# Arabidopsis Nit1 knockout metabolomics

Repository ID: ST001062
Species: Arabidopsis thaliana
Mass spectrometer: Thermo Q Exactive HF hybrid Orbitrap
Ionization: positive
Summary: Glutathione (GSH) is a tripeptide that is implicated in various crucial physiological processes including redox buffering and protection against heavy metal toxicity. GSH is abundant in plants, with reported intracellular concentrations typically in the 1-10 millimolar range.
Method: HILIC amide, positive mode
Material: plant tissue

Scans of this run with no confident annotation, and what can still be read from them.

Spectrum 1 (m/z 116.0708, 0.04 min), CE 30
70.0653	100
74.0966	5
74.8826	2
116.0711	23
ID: Ion C5H10NO2+, likely [M+H]+ of C5H9NO2; structure open. Estimated probability 0.78.
Annotated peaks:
- 116.0711: C5H10NO2+ precursor
- 70.0653: C4H8N+ (loss of CH2O2)
Chance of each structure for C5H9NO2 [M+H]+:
- Proline, O=C(O)C1CCCN1 (36%)
- Allylglycine, C=CCC(N)C(=O)O (3%)
- something else (61%)

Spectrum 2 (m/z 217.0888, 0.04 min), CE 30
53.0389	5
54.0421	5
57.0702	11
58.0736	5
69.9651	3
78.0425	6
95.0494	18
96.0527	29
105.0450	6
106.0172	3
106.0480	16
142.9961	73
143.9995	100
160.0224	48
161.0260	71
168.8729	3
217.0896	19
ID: Probably not a sample metabolite as such: magnesium adduct ion, MgC4H16N3O4Na+. Estimated probability 0.55.

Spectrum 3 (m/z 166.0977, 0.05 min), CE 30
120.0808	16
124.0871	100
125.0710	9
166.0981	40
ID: Ion C8H12N3O+, likely [M+H]+ of C8H11N3O; structure open. Estimated probability 0.86.
Annotated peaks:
- 166.0981: C8H12N3O+ precursor
- 125.0710: C6H9N2O+ (loss of C2H3N)
- 124.0871: C6H10N3+ (loss of C2H2O)

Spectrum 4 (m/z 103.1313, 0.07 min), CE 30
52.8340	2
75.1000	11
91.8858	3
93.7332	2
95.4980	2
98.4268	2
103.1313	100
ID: Ion formula probably C6H16N+. The selected precursor is its M+1 isotope peak.

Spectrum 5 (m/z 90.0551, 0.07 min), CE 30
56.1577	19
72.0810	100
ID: Ion formula probably C3H8NO2+. A better scan would help confirm this. Much of the strong signal is not assigned to this ion.

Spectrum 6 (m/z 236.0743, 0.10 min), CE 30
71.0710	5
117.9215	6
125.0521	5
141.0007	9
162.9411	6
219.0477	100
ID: Ion formula probably C12H14NO2S+. Estimated probability 0.88.
Annotated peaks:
- 219.0477: C12H11O2S+ (loss of NH3)
- 141.0007: C6H5O2S+ (loss of C6H9N)

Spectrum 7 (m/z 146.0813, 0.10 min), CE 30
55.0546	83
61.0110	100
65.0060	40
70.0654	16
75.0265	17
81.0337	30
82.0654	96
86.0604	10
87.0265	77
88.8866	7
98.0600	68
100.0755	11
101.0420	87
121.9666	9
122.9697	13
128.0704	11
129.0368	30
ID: The ion is C6H12NO3+. The spectrum may be mixed.

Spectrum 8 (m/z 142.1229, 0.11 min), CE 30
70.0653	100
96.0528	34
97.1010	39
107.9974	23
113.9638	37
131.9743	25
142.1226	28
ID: Ion formula probably C8H16NO+. Estimated probability 0.67.
Annotated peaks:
- 142.1226: C8H16NO+ precursor
- 97.1010: C7H13+ (loss of CH3NO)
- 70.0653: C4H8N+ (loss of C4H8O)

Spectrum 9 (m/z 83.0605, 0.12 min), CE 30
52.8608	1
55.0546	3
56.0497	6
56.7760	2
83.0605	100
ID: Ion C4H7N2+, likely [M+H]+ of C4H6N2; structure open. Estimated probability 0.93.
Annotated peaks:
- 83.0605: C4H7N2+ precursor
- 56.0497: C3H6N+ (loss of HCN)
Chance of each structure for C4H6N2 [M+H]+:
- Fomepizole, Cc1cn[nH]c1 (9%)
- 4-methylimidazole, Cc1cnc[nH]1 (5%)
- N-methylpyrazole, Cn1cccn1 (4%)
- 5-methyl-1H-pyrazole, Cc1ccn[nH]1 (3%)
- 1-Methylimidazole, Cn1ccnc1 (3%)
- something else (76%)

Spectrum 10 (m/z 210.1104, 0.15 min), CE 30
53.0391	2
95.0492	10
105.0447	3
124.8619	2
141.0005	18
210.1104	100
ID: Ion formula probably C9H17NNaO3+. Another ion of the same compound would help confirm this.

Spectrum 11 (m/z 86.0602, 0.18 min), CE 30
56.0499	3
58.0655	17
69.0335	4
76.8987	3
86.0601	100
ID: Ion C4H8NO+, likely [M+H]+ of C4H7NO; structure open. Estimated probability 0.79.
Annotated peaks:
- 86.0601: C4H8NO+ precursor
- 69.0335: C4H5O+ (loss of NH3)
- 58.0655: C3H8N+ (loss of CO)
- 56.0499: C3H6N+ (loss of CH2O)
Chance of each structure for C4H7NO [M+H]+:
- 2-(methylamino)cyclopropan-1-one, CNC1CC1=O (14%)
- Methacrylamide, C=C(C)C(N)=O (8%)
- something else (78%)

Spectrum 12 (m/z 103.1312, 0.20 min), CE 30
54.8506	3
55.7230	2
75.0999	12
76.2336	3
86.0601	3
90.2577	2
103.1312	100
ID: Ion formula probably C6H16N+. The selected precursor is its M+1 isotope peak.

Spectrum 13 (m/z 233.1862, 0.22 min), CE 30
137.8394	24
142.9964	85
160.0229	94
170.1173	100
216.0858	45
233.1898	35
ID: Ion formula probably C11H25N2O3+. Much of the strong signal is not assigned to this ion.

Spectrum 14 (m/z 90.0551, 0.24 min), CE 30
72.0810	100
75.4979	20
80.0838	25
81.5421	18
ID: The ion is C3H8NO2+. A better scan would help confirm this. Much of the strong signal is not assigned to this ion.

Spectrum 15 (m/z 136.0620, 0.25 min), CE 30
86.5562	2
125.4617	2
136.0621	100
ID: The ion is C5H6N5+. A better scan would help confirm this.

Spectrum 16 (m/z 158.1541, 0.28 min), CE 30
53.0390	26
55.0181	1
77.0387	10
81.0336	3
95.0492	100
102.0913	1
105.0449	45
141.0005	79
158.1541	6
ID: Ion formula probably C9H20NO+. This spectrum alone may not be enough to confirm it. Much of the strong signal is not assigned to this ion. The spectrum may be mixed.
